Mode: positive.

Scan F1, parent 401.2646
* mz[369.2380]=4
* mz[259.2014]=7 = C13H27N2O3+ (loss of C7H10O3)
* mz[242.1747]=77 = C13H24NO3+ (loss of C7H13NO3)
* mz[241.1908]=4
* mz[146.1175]=18 = C7H16NO2+
* mz[129.0911]=10 = C7H13O2+
* mz[114.0915]=100 = C6H12NO+
* mz[111.0443]=6 = C6H7O2+
* mz[96.0812]=4 = C6H10N+
* mz[69.0705]=10 = C5H9+
Identity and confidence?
Tentatively COC(=O)CCCCCNC(=O)CCCCC(=O)NCCCCCC(=O)OC or a related isomer (C20H36N2O6, [M+H]+). Class: Fatty Acyls. Observed at 343 s.

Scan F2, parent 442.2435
* mz[415.9776]=6
* mz[297.2529]=21
* mz[219.0474]=29
* mz[184.1699]=37 = C11H22NO+
* mz[115.0763]=6 = C6H11O2+
* mz[114.0915]=46
* mz[95.0856]=6 = C7H11+
* mz[74.0970]=100
* mz[60.0407]=5
* mz[57.0704]=15 = C4H9+
Identity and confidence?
Best ion formula, uncertain: C22H36NO8+. A better scan would help confirm this. Observed at 344 s.

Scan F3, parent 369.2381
* mz[242.1748]=61 = C13H24NO3+ (loss of C6H9NO2)
* mz[241.1907]=3
* mz[228.1594]=2
* mz[146.1175]=16 = C7H16NO2+
* mz[129.0911]=11 = C7H13O2+
* mz[114.0916]=100 = C6H12NO+
* mz[97.0652]=4
* mz[96.0812]=8 = C6H10N+
* mz[69.0705]=17 = C5H9+
Identity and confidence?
Best ion formula, uncertain: C19H33N2O5+. Observed at 344 s.

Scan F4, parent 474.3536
* mz[401.2643]=17
* mz[369.2383]=14
* mz[259.2013]=8
* mz[242.1748]=100 = C13H24NO3+
* mz[241.1911]=5 = C13H25N2O2+
* mz[146.1175]=16 = C7H16NO2+
* mz[129.0912]=9 = C7H13O2+
* mz[114.0916]=95 = C6H12NO+
* mz[74.0970]=14 = C4H12N+
* mz[69.0705]=7 = C5H9+
Identity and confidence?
Ion C24H48N3O6+, likely [M+NH4]+ of C24H44N2O6; structure open. Observed at 344 s.

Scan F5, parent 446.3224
* mz[401.2645]=13 = C20H37N2O6+ (loss of C2H7N)
* mz[369.2391]=11 = C19H33N2O5+ (loss of C3H11NO)
* mz[259.2020]=9 = C13H27N2O3+ (loss of C9H17NO3)
* mz[242.1748]=82 = C13H24NO3+
* mz[241.1907]=5 = C13H25N2O2+
* mz[146.1176]=15 = C7H16NO2+
* mz[129.0911]=8 = C7H13O2+
* mz[114.0916]=100 = C6H12NO+
* mz[74.0970]=18 = C4H12N+
* mz[69.0706]=7 = C5H9+
Which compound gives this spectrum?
Best ion formula, uncertain: C22H44N3O6+. Observed at 344 s.

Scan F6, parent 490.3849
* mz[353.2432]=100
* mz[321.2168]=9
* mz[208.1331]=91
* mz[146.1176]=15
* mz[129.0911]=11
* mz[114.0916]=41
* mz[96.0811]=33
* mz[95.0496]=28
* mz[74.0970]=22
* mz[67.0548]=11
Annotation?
Fragments with one fitting formula: 146.1176 C7H16NO2+, 129.0911 C7H13O2+, 114.0916 C6H12NO+, 96.0811 C6H10N+, 95.0496 C6H7O+, 74.0970 C4H12N+, 67.0548 C5H7+. No formula scored well. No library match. Observed at 347 s.

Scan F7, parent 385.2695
* mz[353.2432]=36
* mz[242.1749]=15 = C13H24NO3+ (loss of C7H13NO2)
* mz[208.1331]=100 = C12H18NO2+ (loss of C8H19NO3)
* mz[146.1176]=26 = C7H16NO2+
* mz[129.0911]=18 = C7H13O2+
* mz[114.0916]=73 = C6H12NO+
* mz[96.0812]=60 = C6H10N+
* mz[95.0495]=52 = C6H7O+
* mz[69.0705]=17 = C5H9+
* mz[67.0548]=29 = C5H7+
Which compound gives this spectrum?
Ion C20H37N2O5+, likely [M+H]+ of C20H36N2O5; structure open. Class: Fatty Acyls. Observed at 347 s.

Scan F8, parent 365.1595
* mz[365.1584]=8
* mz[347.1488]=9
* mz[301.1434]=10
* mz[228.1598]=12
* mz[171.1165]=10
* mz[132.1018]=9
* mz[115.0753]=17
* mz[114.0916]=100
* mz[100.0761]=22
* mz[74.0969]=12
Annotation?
Ion C19H25O7+, likely [M+H]+ of C19H24O7; structure open. Some main peaks are unassigned, so the spectrum may be mixed. Observed at 348 s.

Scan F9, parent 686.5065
* mz[613.4171]=17 = C31H57N4O8+ (loss of C4H11N)
* mz[581.3901]=31
* mz[468.3482]=12
* mz[372.2843]=15
* mz[355.2592]=27 = C19H35N2O4+
* mz[259.2019]=13 = C13H27N2O3+
* mz[242.1747]=46
* mz[228.1599]=14 = C12H22NO3+
* mz[114.0916]=100 = C6H12NO+
* mz[96.0812]=28 = C6H10N+
Identity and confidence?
Ion C35H68N5O8+, likely [M+NH4]+ of C35H64N4O8; structure open. Observed at 349 s.

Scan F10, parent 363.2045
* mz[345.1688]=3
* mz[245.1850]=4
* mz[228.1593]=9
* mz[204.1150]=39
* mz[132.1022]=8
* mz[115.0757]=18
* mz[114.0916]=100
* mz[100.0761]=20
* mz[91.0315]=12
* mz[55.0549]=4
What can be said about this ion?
Fragments with one fitting formula: 132.1022 C6H14NO2+, 115.0757 C6H11O2+, 114.0916 C6H12NO+, 100.0761 C5H10NO+. No formula scored well. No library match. Observed at 349 s.

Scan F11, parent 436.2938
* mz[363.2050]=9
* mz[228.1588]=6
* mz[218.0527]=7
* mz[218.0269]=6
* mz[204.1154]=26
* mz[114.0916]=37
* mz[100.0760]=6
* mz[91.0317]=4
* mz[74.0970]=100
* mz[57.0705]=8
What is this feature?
Fragments with one fitting formula: 114.0916 C6H12NO+, 100.0760 C5H10NO+, 74.0970 C4H12N+, 57.0705 C4H9+. No formula scored well. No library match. Observed at 350 s.

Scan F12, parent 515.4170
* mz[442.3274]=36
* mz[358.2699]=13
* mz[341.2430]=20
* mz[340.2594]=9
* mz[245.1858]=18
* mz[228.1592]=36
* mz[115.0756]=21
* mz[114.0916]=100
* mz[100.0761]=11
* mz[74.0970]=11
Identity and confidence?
Fragments with one fitting formula: 115.0756 C6H11O2+, 114.0916 C6H12NO+, 100.0761 C5H10NO+, 74.0970 C4H12N+. Candidate ion formulas, none certain: C27H55N4O5+ (84% of fragment height). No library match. Observed at 350 s.

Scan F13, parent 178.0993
* mz[178.0992]=100 = precursor
* mz[125.0962]=35
* mz[107.0858]=12
* mz[100.1124]=15 = C6H14N+ (loss of C2H3ClO)
* mz[100.0761]=12 = C5H10NO+ (loss of C3H7Cl)
* mz[97.1016]=85 = C7H13+ (loss of CH4ClNO)
* mz[86.0605]=19 = C4H8NO+ (loss of C4H9Cl)
* mz[83.0860]=87 = C6H11+ (loss of C2H6ClNO)
* mz[57.0706]=31 = C4H9+ (loss of C4H8ClNO)
* mz[55.0549]=63 = C4H7+ (loss of C4H10ClNO)
Best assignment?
Ion C8H17ClNO+, likely [M+H]+ of C8H16ClNO; structure open. Observed at 351 s.
Ranked candidates for C8H16ClNO [M+H]+: 8-chlorooctanamide, NC(=O)CCCCCCCCl 0.34 | 3-chlorooctanamide, CCCCCC(Cl)CC(N)=O 0.06 | other 0.60

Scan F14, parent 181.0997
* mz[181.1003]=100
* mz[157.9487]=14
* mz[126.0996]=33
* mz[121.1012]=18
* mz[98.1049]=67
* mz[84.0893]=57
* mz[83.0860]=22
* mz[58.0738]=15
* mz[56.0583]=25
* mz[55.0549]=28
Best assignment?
No formula scored well. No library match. Observed at 351 s.

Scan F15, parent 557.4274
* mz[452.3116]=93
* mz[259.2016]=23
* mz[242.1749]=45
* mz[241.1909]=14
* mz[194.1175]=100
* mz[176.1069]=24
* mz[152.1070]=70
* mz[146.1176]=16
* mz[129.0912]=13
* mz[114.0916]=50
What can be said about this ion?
Fragments with one fitting formula: 152.1070 C9H14NO+, 146.1176 C7H16NO2+, 129.0912 C7H13O2+, 114.0916 C6H12NO+. No formula scored well. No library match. Observed at 352 s.

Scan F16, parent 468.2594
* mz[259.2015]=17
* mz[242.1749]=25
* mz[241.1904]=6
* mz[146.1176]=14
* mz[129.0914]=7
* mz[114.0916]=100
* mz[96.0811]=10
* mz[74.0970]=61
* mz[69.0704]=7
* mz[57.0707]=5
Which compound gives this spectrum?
Fragments with one fitting formula: 146.1176 C7H16NO2+, 129.0914 C7H13O2+, 114.0916 C6H12NO+, 96.0811 C6H10N+, 74.0970 C4H12N+, 69.0704 C5H9+. No formula scored well. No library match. Observed at 355 s.

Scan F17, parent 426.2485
* mz[394.3081]=10
* mz[208.1333]=16 = C12H18NO2+
* mz[187.1803]=7
* mz[170.1539]=22 = C10H20NO+
* mz[114.0917]=18 = C6H12NO+
* mz[96.0811]=13 = C6H10N+
* mz[95.0497]=9 = C6H7O+
* mz[74.0970]=100 = C4H12N+
* mz[67.0548]=6 = C5H7+
* mz[57.0705]=12 = C4H9+
What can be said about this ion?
Best ion formula, uncertain: C22H36NO7+. A better scan would help confirm this. Observed at 355 s.

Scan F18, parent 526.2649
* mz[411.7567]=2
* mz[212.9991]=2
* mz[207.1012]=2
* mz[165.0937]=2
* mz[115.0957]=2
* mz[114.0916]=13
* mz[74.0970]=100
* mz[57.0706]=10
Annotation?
Fragments with one fitting formula: 114.0916 C6H12NO+, 74.0970 C4H12N+. No formula scored well. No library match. Observed at 356 s.

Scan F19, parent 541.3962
* mz[468.3060]=32
* mz[259.2017]=22 = C13H27N2O3+
* mz[242.1749]=26 = C13H24NO3+
* mz[241.1909]=9 = C13H25N2O2+
* mz[210.1125]=5 = C11H16NO3+
* mz[146.1177]=11 = C7H16NO2+
* mz[129.0912]=7 = C7H13O2+
* mz[114.0916]=100 = C6H12NO+
* mz[96.0812]=7 = C6H10N+
* mz[74.0970]=15 = C4H12N+
Best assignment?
Best ion formula, uncertain: C28H53N4O6+. Observed at 356 s.

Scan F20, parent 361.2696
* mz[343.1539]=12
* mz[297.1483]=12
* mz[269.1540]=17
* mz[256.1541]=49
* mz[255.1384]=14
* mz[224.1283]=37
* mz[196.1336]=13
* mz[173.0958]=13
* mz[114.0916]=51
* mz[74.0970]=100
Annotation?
Fragments with one fitting formula: 114.0916 C6H12NO+, 74.0970 C4H12N+. No formula scored well. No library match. Observed at 357 s.

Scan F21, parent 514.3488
* mz[355.2589]=39 = C19H35N2O4+ (piece *CCCCCC(=O)NCCCCCC(=O)NCCCCCC(=O)OC)
* mz[354.2752]=6 = C19H36N3O3+ (loss of C7H12O4)
* mz[259.2016]=11 = C13H27N2O3+ (piece *NCCCCCC(=O)NCCCCCC(=O)OC)
* mz[242.1749]=43 = C13H24NO3+ (piece *CCCCCC(=O)NCCCCCC(=O)OC)
* mz[209.1650]=6 = C12H21N2O+
* mz[146.1176]=12 = C7H16NO2+ (piece *NCCCCCC(=O)OC)
* mz[129.0912]=8 = C7H13O2+ (piece *CCCCCC(=O)OC)
* mz[114.0916]=100 = C6H12NO+
* mz[96.0812]=7 = C6H10N+
* mz[69.0705]=7 = C5H9+
What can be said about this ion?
[M+H]+ of C26H47N3O7, probably COC(=O)CCCCCNC(=O)CCCCCNC(=O)CCCCCNC(=O)CCCCC(=O)OC. Class: Fatty Acyls. Observed at 358 s.
Ranked candidates for C26H47N3O7 [M+H]+: COC(=O)CCCCCNC(=O)CCCCCNC(=O)CCCCCNC(=O)CCCCC(=O)OC 0.73 | other 0.27

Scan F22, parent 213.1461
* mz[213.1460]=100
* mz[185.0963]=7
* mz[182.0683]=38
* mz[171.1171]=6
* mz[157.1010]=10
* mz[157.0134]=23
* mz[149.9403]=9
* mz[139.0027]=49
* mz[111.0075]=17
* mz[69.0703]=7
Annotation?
Composition C10H22NaO3+; not identified further. Another ion of the same compound would help confirm this. Observed at 358 s.

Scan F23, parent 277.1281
* mz[231.1381]=4
* mz[189.1270]=3
* mz[171.1168]=4
* mz[157.0495]=100 = C7H9O4+ (loss of C5H12O3)
* mz[139.0029]=5
* mz[133.0497]=25 = C5H9O4+ (loss of C7H12O3)
* mz[129.0183]=13 = C5H5O4+ (loss of C7H16O3)
* mz[121.1011]=3
* mz[115.0390]=6 = C5H7O3+ (loss of C7H14O4)
* mz[105.0186]=8 = C3H5O4+ (loss of C9H16O3)
Annotation?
Tentatively Triethyl citrate, CCOC(=O)CC(O)(CC(=O)OCC)C(=O)OCC (C12H20O7, [M+H]+). Observed at 359 s.
Ranked candidates for C12H20O7 [M+H]+: Triethyl citrate, CCOC(=O)CC(O)(CC(=O)OCC)C(=O)OCC 0.62 | other 0.38

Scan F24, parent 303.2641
* mz[230.1751]=9 = C12H24NO3+ (loss of C4H11N)
* mz[146.1176]=11 = C7H16NO2+ (loss of C9H19NO)
* mz[129.0910]=2
* mz[114.0916]=57 = C6H12NO+ (loss of C10H23NO2)
* mz[74.0970]=100 = C4H12N+
* mz[57.0706]=11 = C4H9+
What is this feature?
Best ion formula, uncertain: C16H35N2O3+. A better scan would help confirm this. Observed at 359 s.

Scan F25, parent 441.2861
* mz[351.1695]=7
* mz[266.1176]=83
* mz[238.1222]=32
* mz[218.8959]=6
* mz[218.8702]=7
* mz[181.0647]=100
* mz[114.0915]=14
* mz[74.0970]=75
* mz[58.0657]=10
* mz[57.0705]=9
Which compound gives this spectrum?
Candidate ion formulas, none certain: C25H37N4O3+ (77% of fragment height). Top candidate: [M+H]+ of C25H36N4O3. Under C25H37N4O3+: fragment formulas: 266.1176 C17H16NO2+, 181.0647 C13H9O+, 114.0915 C6H12NO+, 74.0970 C4H12N+, 58.0657 C3H8N+, 57.0705 C4H9+. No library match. Observed at 365 s.

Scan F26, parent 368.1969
* mz[287.1293]=2
* mz[266.1174]=33 = C17H16NO2+ (loss of C4H10N2O)
* mz[238.1225]=22 = C16H16NO+ (loss of C5H10N2O2)
* mz[181.0648]=100 = C13H9O+ (loss of C8H17N3O2)
* mz[114.0917]=5 = C6H12NO+
* mz[74.0970]=32 = C4H12N+
* mz[70.0657]=7 = C4H8N+
* mz[58.0657]=7 = C3H8N+
* mz[57.0705]=3
Annotation?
Best ion formula, uncertain: C21H26N3O3+. Observed at 365 s.

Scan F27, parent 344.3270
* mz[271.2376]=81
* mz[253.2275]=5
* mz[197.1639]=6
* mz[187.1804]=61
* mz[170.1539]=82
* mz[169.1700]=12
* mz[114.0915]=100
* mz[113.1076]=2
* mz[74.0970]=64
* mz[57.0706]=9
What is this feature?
Fragments with one fitting formula: 169.1700 C10H21N2+, 114.0915 C6H12NO+, 74.0970 C4H12N+, 57.0706 C4H9+. No formula scored well. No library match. Observed at 366 s.

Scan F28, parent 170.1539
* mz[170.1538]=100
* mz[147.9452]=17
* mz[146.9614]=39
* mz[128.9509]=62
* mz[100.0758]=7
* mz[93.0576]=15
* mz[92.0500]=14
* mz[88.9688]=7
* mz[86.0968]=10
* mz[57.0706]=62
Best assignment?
Ion C10H20NO+, likely [M+H]+ of C10H19NO; structure open. Observed at 366 s.

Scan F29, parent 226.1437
* mz[219.2726]=4
* mz[194.1175]=44 = C11H16NO2+ (loss of CH4O)
* mz[176.1069]=24 = C11H14NO+ (loss of CH6O2)
* mz[166.1218]=5
* mz[152.1069]=100 = C9H14NO+ (loss of C3H6O2)
* mz[110.0603]=16 = C6H8NO+ (loss of C6H12O2)
* mz[98.0604]=12 = C5H8NO+ (loss of C7H12O2)
* mz[97.0652]=3
* mz[79.0548]=3
* mz[69.0706]=5 = C5H9+ (loss of C7H11NO3)
Annotation?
Ion C12H20NO3+, likely [M+H]+ of C12H19NO3; structure open. Observed at 367 s.

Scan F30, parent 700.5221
* mz[627.4323]=26
* mz[468.3427]=24
* mz[372.2855]=10 = C19H38N3O4+
* mz[355.2586]=25 = C17H33N5O3+•
* mz[259.2012]=12
* mz[242.1748]=41
* mz[228.1592]=11 = C12H22NO3+
* mz[209.1649]=11 = C12H21N2O+
* mz[146.1175]=9 = C7H16NO2+
* mz[114.0916]=100 = C6H12NO+
Annotation?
Best ion formula, uncertain: C36H70N5O8+. Observed at 367 s.

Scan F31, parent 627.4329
* mz[468.3431]=21 = C25H46N3O5+ (loss of C7H13NO3)
* mz[372.2849]=9
* mz[355.2586]=20
* mz[259.2016]=10 = C13H27N2O3+
* mz[242.1748]=37
* mz[228.1594]=9 = C12H22NO3+
* mz[209.1647]=9 = C12H21N2O+
* mz[146.1176]=8 = C7H16NO2+
* mz[114.0916]=100 = C6H12NO+
* mz[96.0812]=10 = C6H10N+
Best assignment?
Tentatively COC(=O)CCCCCNC(=O)CCCCCNC(=O)CCCCCNC(=O)CCCCCNC(=O)CCCCC(=O)OC (C32H58N4O8, [M+H]+). Class: Fatty Acyls. Observed at 367 s.
Ranked candidates for C32H58N4O8 [M+H]+: COC(=O)CCCCCNC(=O)CCCCCNC(=O)CCCCCNC(=O)CCCCCNC(=O)CCCCC(=O)OC 0.56 | other 0.44

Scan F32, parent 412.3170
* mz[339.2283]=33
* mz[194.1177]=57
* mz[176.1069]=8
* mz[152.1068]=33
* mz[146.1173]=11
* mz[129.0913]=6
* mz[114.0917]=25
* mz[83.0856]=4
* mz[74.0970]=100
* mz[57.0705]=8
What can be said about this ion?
Candidate ion formulas, none certain: C22H42N3O4+ (78% of fragment height). Top candidate: [M+H]+ of C22H41N3O4. Under C22H42N3O4+: peaks explained: 339.2283 C18H31N2O4+, 194.1177 C11H16NO2+, 176.1069 C11H14NO+, 152.1068 C9H14NO+, 146.1173 C7H16NO2+, 129.0913 C7H13O2+, 114.0917 C6H12NO+, 74.0970 C4H12N+, 57.0705 C4H9+. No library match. Observed at 368 s.

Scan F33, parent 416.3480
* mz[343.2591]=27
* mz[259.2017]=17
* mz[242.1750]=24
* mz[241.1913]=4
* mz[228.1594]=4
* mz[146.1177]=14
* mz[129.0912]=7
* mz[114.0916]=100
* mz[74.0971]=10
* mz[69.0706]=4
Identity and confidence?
Candidate ion formulas, none certain: C22H46N3O4+ (92% of fragment height). Top candidate: [M+H]+ of C22H45N3O4. Under C22H46N3O4+: assigned ions: 343.2591 C18H35N2O4+, 259.2017 C13H27N2O3+, 242.1750 C13H24NO3+, 241.1913 C13H25N2O2+, 146.1177 C7H16NO2+, 129.0912 C7H13O2+, 114.0916 C6H12NO+, 74.0971 C4H12N+. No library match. Observed at 369 s.

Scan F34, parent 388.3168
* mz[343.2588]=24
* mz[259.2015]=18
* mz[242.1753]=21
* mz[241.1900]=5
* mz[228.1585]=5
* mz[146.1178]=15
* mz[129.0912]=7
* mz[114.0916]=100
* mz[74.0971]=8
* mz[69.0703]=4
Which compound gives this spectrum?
Neutral losses: C2H7N to 343.2588. Fragments with one fitting formula: 146.1178 C7H16NO2+, 129.0912 C7H13O2+, 114.0916 C6H12NO+, 74.0971 C4H12N+. Candidate ion formulas, none certain: C20H42N3O4+ (64% of fragment height). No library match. Observed at 370 s.

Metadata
Source given for the study: environmental samples
Instrument: Q Exactive
Preparation in this study: PPL solid-phase extraction of seawater DOM; stored at -80 C for two months; untargeted LC-MS/MS in positive mode on Q Exactive.
Material: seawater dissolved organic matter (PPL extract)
Time: start (T0)
Method: LC-MS/MS positive mode, Q Exactive
Setting: shipboard incubation experiment
Depth: 5m
Data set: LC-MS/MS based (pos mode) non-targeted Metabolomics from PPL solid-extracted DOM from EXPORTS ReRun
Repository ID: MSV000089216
